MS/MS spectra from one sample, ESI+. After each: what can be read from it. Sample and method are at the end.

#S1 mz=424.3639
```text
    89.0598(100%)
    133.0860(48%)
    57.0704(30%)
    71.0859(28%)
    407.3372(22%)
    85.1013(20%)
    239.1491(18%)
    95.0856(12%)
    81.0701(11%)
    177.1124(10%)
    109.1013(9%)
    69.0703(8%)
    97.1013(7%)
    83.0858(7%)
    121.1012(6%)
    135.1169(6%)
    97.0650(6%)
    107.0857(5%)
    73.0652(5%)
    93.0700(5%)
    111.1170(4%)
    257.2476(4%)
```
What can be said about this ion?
Tentatively Laureth-5, CCCCCCCCCCCCOCCOCCOCCOCCOCCO or a related isomer (C22H46O6, [M+NH4]+). (p = 0.67). Retention 5.5 min.
Ranked candidates for C22H46O6 [M+NH4]+: 0.67 Laureth-5, CCCCCCCCCCCCOCCOCCOCCOCCOCCO; 0.07 CCCCCC(C)CCCCCOCCOCCOCCOCCOCCO; 0.06 CCCCCCCCC(C)CCOCCOCCOCCOCCOCCO; 0.03 CCCCCCC(C)CCCCOCCOCCOCCOCCOCCO; 0.17 something else
Peak formulas, by exact mass: 57.0704: C4H9+; 69.0703: C5H9+; 71.0859: C5H11+; 73.0652: C4H9O+; 81.0701: C6H9+; 83.0858: C6H11+; 85.1013: C6H13+; 93.0700: C7H9+; 95.0856: C7H11+; 97.0650: C6H9O+; 97.1013: C7H13+; 107.0857: C8H11+; 109.1013: C8H13+; 111.1170: C8H15+; 135.1169: C10H15+; 239.1491: C10H23O6+; 407.3372: C22H47O6+ (NH3 lost)

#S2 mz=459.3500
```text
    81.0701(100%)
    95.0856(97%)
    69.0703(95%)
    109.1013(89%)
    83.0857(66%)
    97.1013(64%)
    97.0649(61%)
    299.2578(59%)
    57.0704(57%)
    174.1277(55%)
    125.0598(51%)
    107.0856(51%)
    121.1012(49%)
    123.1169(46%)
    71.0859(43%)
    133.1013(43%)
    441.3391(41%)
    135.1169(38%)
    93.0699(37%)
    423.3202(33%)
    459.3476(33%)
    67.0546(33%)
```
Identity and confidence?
Mass differences fit H2O to 441.3391. Tentative formulas, best first: C26H51O4S+ (91% of fragment height). If right, neutral C26H50O4S, [M+H]+. If C26H51O4S+: main product ions: 441.3391 C26H49O3S+, 299.2578 C18H35O3+, 135.1169 C10H15+, 125.0598 C7H9O2+, 123.1169 C9H15+, 109.1013 C8H13+, 107.0856 C8H11+, 97.1013 C7H13+, 97.0649 C6H9O+, 95.0856 C7H11+, 93.0699 C7H9+, 83.0857 C6H11+, 81.0701 C6H9+, 71.0859 C5H11+, 69.0703 C5H9+, 67.0546 C5H7+, 57.0704 C4H9+. Retention 5.5 min.

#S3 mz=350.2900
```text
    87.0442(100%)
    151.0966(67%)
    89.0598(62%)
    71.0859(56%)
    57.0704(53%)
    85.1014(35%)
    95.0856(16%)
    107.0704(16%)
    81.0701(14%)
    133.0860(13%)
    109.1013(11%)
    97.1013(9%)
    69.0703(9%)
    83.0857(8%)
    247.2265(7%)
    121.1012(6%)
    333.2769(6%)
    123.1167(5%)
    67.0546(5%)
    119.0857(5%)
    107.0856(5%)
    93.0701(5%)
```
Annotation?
Likely formula C18H36O5 ([M+NH4]+, ion C18H40NO5+). (p = 0.81). Retention 5.5 min.
Ranked candidates for C18H36O5 [M+NH4]+: 0.20 4-[2-(2-decoxyethoxy)ethoxy]butanoic acid, CCCCCCCCCCOCCOCCOCCCC(=O)O; 0.80 something else
Peak formulas, by exact mass: 57.0704: C4H9+; 67.0546: C5H7+; 69.0703: C5H9+; 71.0859: C5H11+; 81.0701: C6H9+; 83.0857: C6H11+; 85.1014: C6H13+; 87.0442: C4H7O2+; 93.0701: C7H9+; 95.0856: C7H11+; 97.1013: C7H13+; 107.0704: C4H11O3+; 107.0856: C8H11+; 109.1013: C8H13+; 119.0857: C9H11+; 123.1167: C9H15+; 151.0966: C6H15O4+; 247.2265: C14H31O3+

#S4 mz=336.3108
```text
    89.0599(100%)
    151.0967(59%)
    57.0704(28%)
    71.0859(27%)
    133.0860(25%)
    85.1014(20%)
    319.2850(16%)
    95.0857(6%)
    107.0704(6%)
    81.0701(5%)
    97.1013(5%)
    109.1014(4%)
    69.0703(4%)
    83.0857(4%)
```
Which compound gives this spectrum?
[M+NH4]+ of C18H38O4; probably Triethylene Glycol Monododecyl Ether, CCCCCCCCCCCCOCCOCCOCCO or a near isomer. (p = 0.79). Retention 5.5 min.
Ranked candidates for C18H38O4 [M+NH4]+: 0.79 Triethylene Glycol Monododecyl Ether, CCCCCCCCCCCCOCCOCCOCCO; 0.03 2-[2-[2-(10-methylundecoxy)ethoxy]ethoxy]ethanol, CC(C)CCCCCCCCCOCCOCCOCCO; 0.18 something else
Peak formulas, by exact mass: 57.0704: C4H9+; 69.0703: C5H9+; 71.0859: C5H11+; 81.0701: C6H9+; 85.1014: C6H13+; 95.0857: C7H11+; 97.1013: C7H13+; 107.0704: C4H11O3+; 109.1014: C8H13+; 151.0967: C6H15O4+; 319.2850: C18H39O4+ (NH3 lost)

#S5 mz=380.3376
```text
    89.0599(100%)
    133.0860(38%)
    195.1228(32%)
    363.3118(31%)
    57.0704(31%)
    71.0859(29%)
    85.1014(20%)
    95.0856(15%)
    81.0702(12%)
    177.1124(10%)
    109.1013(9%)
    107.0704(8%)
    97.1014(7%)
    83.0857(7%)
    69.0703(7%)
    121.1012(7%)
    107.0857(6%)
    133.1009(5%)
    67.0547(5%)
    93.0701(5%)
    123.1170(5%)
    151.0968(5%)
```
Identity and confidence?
Tentatively 3,6,9,12-Tetraoxatetracosan-1-ol, CCCCCCCCCCCCOCCOCCOCCOCCO or a related isomer (C20H42O5, [M+NH4]+). Class: Organooxygen compounds. (p = 0.57). Retention 5.5 min.
Ranked candidates for C20H42O5 [M+NH4]+: 0.57 3,6,9,12-Tetraoxatetracosan-1-ol, CCCCCCCCCCCCOCCOCCOCCOCCO; 0.03 2-[2-[2-[2-(5-methylundecoxy)ethoxy]ethoxy]ethoxy]ethanol, CCCCCCC(C)CCCCOCCOCCOCCOCCO; 0.40 something else
Peak formulas, by exact mass: 57.0704: C4H9+; 67.0547: C5H7+; 69.0703: C5H9+; 71.0859: C5H11+; 81.0702: C6H9+; 83.0857: C6H11+; 85.1014: C6H13+; 93.0701: C7H9+; 95.0856: C7H11+; 97.1014: C7H13+; 107.0704: C4H11O3+; 107.0857: C8H11+; 109.1013: C8H13+; 123.1170: C9H15+; 151.0968: C6H15O4+; 195.1228: C8H19O5+; 363.3118: C20H43O5+ (NH3 lost)

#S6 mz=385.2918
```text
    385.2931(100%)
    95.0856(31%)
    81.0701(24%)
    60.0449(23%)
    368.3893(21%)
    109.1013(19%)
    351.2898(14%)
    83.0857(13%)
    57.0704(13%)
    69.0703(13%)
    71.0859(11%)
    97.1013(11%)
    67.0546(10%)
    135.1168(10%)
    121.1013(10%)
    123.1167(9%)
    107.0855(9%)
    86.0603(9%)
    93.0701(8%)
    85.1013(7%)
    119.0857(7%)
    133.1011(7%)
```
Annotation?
[M+Na]+ of C20H42O5; probably 3,6,9,12-Tetraoxatetracosan-1-ol, CCCCCCCCCCCCOCCOCCOCCOCCO or a near isomer. Class: Organooxygen compounds. Another ion of the same compound would help confirm this. (p = 0.72). Retention 5.5 min.
Peak formulas, by exact mass: 57.0704: C4H9+; 67.0546: C5H7+; 69.0703: C5H9+; 71.0859: C5H11+; 81.0701: C6H9+; 83.0857: C6H11+; 85.1013: C6H13+; 93.0701: C7H9+; 95.0856: C7H11+; 97.1013: C7H13+; 107.0855: C8H11+; 109.1013: C8H13+; 119.0857: C9H11+; 123.1167: C9H15+; 135.1168: C10H15+; 385.2931: precursor

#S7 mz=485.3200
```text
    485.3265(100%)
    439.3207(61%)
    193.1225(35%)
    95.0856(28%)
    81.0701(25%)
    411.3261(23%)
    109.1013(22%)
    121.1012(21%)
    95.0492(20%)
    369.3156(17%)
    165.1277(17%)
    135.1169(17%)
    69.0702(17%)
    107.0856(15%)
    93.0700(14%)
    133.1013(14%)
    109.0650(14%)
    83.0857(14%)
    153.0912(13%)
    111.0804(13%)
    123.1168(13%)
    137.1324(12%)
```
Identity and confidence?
Low-mass fragments fit 165.1277 C11H17O+, 137.1324 C10H17+, 135.1169 C10H15+, 123.1168 C9H15+, 109.1013 C8H13+, 109.0650 C7H9O+, 107.0856 C8H11+, 95.0856 C7H11+, 93.0700 C7H9+, 83.0857 C6H11+, 81.0701 C6H9+, 69.0702 C5H9+. Retention 5.5 min.

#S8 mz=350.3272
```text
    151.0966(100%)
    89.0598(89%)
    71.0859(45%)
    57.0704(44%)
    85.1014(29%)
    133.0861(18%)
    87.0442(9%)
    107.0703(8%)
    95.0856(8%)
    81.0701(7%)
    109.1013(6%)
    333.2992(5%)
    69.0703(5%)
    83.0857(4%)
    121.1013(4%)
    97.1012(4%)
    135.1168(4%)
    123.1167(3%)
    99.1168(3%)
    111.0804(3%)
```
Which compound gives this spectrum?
Tentatively 2-[2-(2-tridecoxyethoxy)ethoxy]ethanol, CCCCCCCCCCCCCOCCOCCOCCO or a related isomer (C19H40O4, [M+NH4]+). Class: Organooxygen compounds. (p = 0.57). Retention 5.5 min.
Ranked candidates for C19H40O4 [M+NH4]+: 0.57 2-[2-(2-tridecoxyethoxy)ethoxy]ethanol, CCCCCCCCCCCCCOCCOCCOCCO; 0.07 2-[2-[2-(11-methyldodecoxy)ethoxy]ethoxy]ethanol, CC(C)CCCCCCCCCCOCCOCCOCCO; 0.36 something else
Peak formulas, by exact mass: 57.0704: C4H9+; 69.0703: C5H9+; 71.0859: C5H11+; 81.0701: C6H9+; 83.0857: C6H11+; 85.1014: C6H13+; 87.0442: C4H7O2+; 95.0856: C7H11+; 107.0703: C4H11O3+; 109.1013: C8H13+; 151.0966: C6H15O4+; 333.2992: C19H41O4+ (NH3 lost)

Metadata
Organism or sample type: Homo sapiens
Instrument: Q Exactive
Study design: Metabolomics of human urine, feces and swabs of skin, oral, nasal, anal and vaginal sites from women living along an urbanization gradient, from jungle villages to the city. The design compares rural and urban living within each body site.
Method: C18 positive ESI, Q Exactive
Extract: ethanol-water (9:1)
Clinical group: healthy
Material: arm skin
Study: Amerindians UrbanizationGradient
